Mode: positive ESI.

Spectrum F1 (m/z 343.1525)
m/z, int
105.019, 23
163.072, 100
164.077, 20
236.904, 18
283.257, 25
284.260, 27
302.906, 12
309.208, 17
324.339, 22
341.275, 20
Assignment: Best ion formula, uncertain: C20H23O5+. Some main peaks are unassigned, so the spectrum may be mixed. tR 72 s.

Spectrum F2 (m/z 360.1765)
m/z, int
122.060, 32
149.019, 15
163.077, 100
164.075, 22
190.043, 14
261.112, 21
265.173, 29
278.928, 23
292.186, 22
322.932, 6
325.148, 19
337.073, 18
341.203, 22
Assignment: Best ion formula, uncertain: C20H26NO5+. A better scan would help confirm this. tR 138 s.

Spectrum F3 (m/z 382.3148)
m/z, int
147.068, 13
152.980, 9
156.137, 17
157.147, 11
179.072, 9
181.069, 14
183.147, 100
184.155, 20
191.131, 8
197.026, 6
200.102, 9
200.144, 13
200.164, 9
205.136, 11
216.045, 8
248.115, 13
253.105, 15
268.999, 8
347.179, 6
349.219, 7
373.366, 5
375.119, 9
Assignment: Best ion formula, uncertain: C20H40N5O2+. Another ion of the same compound would help confirm this. tR 196 s.
Peak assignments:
  m/z 205.136 C12H17N2O+
  m/z 200.164 C11H22NO2+
  m/z 200.144 C14H18N+
  m/z 184.155 C8H18N5+
  m/z 156.137 C9H18NO+

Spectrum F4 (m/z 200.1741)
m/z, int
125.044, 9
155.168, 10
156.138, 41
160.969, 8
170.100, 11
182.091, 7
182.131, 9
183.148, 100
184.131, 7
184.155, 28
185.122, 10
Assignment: Best ion formula, uncertain: C10H22N3O+. Another ion of the same compound would help confirm this. tR 196 s.
Peak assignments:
  m/z 183.148 C10H19N2O+ (loss of NH3)
  m/z 156.138 C9H18NO+ (loss of CH4N2)

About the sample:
Mass spectrometer: maXis
Sample: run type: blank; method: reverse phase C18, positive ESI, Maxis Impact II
Title: Lululemon clothes study
Accession: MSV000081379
